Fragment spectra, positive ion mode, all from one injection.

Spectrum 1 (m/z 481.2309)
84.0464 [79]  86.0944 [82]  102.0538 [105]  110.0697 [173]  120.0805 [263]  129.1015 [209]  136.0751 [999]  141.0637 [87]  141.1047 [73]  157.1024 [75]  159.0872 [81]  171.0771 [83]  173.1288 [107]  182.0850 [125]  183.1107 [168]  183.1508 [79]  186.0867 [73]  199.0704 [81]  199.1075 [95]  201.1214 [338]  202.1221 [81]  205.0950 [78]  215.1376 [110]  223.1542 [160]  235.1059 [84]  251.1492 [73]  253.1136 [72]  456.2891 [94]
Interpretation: Small ions: 136.0751 C8H10NO+, 120.0805 C8H10N+. Retention time: 3.2 min.

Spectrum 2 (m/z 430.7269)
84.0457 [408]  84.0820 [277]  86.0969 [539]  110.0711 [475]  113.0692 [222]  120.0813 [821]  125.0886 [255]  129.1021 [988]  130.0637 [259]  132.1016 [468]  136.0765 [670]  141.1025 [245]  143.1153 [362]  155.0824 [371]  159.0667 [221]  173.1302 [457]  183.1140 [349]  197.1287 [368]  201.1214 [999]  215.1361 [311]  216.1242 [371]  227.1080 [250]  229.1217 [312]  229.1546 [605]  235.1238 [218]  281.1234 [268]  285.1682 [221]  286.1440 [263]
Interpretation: Small ions: 141.1025 C7H13N2O+, 132.1016 C6H14NO2+, 129.1021 C6H13N2O+, 110.0711 C5H8N3+. Retention time: 3.2 min.

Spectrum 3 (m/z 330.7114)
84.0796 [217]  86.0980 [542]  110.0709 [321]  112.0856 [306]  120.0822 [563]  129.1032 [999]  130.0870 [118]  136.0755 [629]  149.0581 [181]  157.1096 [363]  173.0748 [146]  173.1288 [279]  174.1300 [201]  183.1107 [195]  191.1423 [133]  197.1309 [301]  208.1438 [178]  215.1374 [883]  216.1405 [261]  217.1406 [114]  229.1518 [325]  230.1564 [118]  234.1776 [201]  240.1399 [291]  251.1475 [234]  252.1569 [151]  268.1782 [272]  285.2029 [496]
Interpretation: Small ions: 110.0709 C5H8N3+. Retention time: 3.2 min.

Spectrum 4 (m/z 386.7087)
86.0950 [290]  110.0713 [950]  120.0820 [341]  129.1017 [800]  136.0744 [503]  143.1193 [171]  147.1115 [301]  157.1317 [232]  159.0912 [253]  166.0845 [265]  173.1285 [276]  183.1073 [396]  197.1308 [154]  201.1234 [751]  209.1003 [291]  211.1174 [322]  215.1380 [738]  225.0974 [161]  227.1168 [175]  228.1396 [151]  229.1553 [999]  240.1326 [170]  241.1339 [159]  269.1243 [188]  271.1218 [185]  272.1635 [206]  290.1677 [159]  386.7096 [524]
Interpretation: Small ions: 173.1285 C8H17N2O2+, 159.0912 C10H11N2+, 129.1017 C6H13N2O+. Retention time: 3.2 min.

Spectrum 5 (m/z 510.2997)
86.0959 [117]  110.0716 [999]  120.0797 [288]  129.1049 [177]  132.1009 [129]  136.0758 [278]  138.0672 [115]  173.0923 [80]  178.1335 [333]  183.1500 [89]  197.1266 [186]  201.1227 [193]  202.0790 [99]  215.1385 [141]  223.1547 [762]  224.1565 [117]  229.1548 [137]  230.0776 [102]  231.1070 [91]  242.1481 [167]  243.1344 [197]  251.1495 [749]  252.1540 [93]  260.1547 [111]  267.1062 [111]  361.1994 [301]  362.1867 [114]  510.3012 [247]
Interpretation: C23H40N7O6+; most likely C23H39N7O6 as [M+H]+. No structure assigned. Retention time: 3.2 min.
Peak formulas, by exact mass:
  86.0959 C5H12N+
  110.0716 C5H8N3+
  120.0797 C8H10N+
  132.1009 C6H14NO2+
  136.0758 C8H10NO+
  138.0672 C8H10O2+•
  173.0923 C7H13N2O3+
  178.1335 C10H16N3+
  197.1266 C8H15N5O+•
  201.1227 C9H17N2O3+
  215.1385 C10H19N2O3+
  223.1547 C11H19N4O+
  229.1548 C11H21N2O3+
  230.0776 C9H8N7O+
  242.1481 C9H18N6O2+•
  243.1344 C12H15N6+
  251.1495 C12H19N4O2+
  267.1062 C9H13N7O3+•
  510.3012 precursor

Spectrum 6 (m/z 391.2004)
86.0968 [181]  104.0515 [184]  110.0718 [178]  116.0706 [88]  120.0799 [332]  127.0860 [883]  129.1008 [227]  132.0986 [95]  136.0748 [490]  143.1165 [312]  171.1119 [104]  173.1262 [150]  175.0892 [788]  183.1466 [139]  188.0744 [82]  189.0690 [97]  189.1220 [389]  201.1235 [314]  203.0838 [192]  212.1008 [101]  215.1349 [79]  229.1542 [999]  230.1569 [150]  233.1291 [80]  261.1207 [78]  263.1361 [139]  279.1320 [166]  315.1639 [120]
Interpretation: Small ions: 127.0860 C6H11N2O+, 120.0799 C8H10N+, 116.0706 C5H10NO2+, 86.0968 C5H12N+. Retention time: 3.2 min.

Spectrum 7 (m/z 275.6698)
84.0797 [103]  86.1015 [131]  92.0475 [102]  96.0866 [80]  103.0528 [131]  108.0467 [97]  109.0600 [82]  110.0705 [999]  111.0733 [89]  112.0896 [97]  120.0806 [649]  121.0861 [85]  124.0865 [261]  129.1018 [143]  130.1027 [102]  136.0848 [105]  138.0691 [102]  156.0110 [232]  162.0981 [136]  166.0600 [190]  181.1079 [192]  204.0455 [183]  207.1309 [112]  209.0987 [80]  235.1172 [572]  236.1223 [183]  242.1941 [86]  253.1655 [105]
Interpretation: No annotation. Retention time: 3.2 min.

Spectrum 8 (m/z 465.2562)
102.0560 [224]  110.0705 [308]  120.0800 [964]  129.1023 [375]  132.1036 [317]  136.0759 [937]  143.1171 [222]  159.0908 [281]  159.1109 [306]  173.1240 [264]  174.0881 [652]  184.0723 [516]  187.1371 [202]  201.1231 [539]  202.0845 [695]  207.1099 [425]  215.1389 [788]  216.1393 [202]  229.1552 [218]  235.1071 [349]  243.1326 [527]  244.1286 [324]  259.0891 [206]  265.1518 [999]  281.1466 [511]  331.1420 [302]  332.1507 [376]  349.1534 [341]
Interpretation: Small ions: 159.0908 C10H11N2+, 136.0759 C8H10NO+, 129.1023 C6H13N2O+, 120.0800 C8H10N+, 110.0705 C5H8N3+. Retention time: 3.2 min.

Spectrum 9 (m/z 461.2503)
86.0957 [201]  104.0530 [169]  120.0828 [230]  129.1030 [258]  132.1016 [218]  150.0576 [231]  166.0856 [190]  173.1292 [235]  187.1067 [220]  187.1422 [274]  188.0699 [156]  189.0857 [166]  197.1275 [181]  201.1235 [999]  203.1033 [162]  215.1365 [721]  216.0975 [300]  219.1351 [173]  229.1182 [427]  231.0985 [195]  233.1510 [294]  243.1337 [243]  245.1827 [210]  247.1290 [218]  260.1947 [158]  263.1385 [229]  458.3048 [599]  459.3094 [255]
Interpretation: Small ions: 132.1016 C6H14NO2+, 86.0957 C5H12N+. Retention time: 3.2 min.

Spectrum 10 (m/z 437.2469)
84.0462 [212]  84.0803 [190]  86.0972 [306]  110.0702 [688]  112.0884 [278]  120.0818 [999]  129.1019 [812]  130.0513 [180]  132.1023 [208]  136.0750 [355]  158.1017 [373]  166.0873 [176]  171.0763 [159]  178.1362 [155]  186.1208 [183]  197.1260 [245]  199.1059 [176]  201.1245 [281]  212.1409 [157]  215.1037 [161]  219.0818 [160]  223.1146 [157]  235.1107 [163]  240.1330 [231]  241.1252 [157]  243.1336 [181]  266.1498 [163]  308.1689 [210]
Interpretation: Small ions: 171.0763 C7H11N2O3+, 136.0750 C8H10NO+, 129.1019 C6H13N2O+, 84.0803 C5H10N+. Retention time: 3.2 min.

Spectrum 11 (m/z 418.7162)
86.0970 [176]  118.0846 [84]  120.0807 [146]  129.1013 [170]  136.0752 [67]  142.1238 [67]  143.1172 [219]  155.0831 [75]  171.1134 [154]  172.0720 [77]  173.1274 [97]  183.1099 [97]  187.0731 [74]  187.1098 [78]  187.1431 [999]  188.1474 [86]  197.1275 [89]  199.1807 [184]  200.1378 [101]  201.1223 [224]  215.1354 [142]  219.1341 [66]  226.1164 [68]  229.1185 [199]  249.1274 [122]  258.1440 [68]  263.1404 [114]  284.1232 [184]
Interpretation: Small ions: 143.1172 C7H15N2O+, 136.0752 C8H10NO+, 120.0807 C8H10N+. Retention time: 3.2 min.

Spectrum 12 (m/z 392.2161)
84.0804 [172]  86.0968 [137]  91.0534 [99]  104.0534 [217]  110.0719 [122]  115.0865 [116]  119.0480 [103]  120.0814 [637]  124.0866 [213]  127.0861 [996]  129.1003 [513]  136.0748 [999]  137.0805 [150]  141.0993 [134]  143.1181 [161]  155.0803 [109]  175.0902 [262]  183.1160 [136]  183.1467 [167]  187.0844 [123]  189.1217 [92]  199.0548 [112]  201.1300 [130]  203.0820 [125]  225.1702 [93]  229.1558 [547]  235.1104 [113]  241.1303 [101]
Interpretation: C20H30N3O5+; most likely C20H29N3O5 as [M+H]+. No structure assigned. A better scan would help confirm this. Retention time: 3.2 min.
Chance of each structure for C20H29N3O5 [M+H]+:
  0.15 Tyr-Pro-Ile, CCC(C)C(NC(=O)C1CCCN1C(=O)C(N)Cc1ccc(O)cc1)C(=O)O
  0.08 Tyr-Pro-Leu, CC(C)CC(NC(=O)C1CCCN1C(=O)C(N)Cc1ccc(O)cc1)C(=O)O
  0.77 not listed
Peak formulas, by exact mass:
  84.0804 C5H10N+
  86.0968 C5H12N+
  91.0534 C7H7+
  110.0719 C5H8N3+
  115.0865 C5H11N2O+
  119.0480 C8H7O+
  120.0814 C8H10N+
  124.0866 C6H10N3+
  127.0861 C6H11N2O+
  136.0748 C8H10NO+
  143.1181 C7H15N2O+
  155.0803 C7H11N2O2+
  183.1160 C14H15+
  229.1558 C14H19N3+•
  235.1104 C17H15O+
  241.1303 C12H19NO4+•

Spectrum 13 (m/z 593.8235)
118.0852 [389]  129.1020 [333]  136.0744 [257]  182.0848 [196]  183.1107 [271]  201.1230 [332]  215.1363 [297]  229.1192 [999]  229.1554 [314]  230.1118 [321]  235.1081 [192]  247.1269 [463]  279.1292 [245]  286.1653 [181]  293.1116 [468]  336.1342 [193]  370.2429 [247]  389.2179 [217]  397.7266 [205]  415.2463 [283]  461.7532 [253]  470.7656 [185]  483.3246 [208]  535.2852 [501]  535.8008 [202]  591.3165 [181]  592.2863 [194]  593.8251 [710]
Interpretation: Small ions: 129.1020 C6H13N2O+. Retention time: 3.3 min.

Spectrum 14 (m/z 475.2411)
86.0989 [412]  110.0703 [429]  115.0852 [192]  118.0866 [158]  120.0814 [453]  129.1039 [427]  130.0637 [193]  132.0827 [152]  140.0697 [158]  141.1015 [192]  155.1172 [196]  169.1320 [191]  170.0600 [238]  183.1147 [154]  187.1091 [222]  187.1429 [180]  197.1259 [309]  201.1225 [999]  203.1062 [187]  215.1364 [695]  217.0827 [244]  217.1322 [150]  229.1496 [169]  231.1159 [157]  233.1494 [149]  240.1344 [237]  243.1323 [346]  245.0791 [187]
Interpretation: Small ions: 155.1172 C8H15N2O+, 141.1015 C7H13N2O+, 110.0703 C5H8N3+. Retention time: 3.3 min.

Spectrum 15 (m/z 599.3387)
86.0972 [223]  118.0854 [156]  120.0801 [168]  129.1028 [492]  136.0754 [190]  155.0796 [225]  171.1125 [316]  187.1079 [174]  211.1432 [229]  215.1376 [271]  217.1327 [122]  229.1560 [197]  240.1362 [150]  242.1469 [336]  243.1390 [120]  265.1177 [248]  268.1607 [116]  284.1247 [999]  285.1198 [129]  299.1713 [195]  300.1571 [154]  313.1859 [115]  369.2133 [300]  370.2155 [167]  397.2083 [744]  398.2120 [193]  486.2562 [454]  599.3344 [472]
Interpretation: C27H47N6O9+; most likely C27H46N6O9 as [M+H]+. No structure assigned. Retention time: 3.3 min.
Peak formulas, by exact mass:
  118.0854 C5H12NO2+
  120.0801 C8H10N+
  129.1028 C6H13N2O+
  136.0754 C8H10NO+
  155.0796 C5H9N5O+•
  171.1125 C8H15N2O2+
  187.1079 C8H15N2O3+
  211.1432 C11H19N2O2+
  215.1376 C10H19N2O3+
  217.1327 C13H17N2O+
  229.1560 C14H19N3+•
  240.1362 C14H16N4+•
  265.1177 C13H17N2O4+
  268.1607 C8H22N5O5+
  284.1247 C14H20O6+•
  285.1198 C13H19NO6+•
  299.1713 C13H23N4O4+
  599.3344 precursor

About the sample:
Organism: Homo sapiens
Instrument: maXis
Study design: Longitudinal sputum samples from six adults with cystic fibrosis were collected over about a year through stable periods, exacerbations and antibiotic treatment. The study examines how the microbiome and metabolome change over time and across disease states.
Clinical group: cystic fibrosis
Method: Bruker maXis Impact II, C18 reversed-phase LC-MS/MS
Material: sputum
Extract: ethyl acetate and methanol
Dataset: Longitudinal CF Sputum Samples
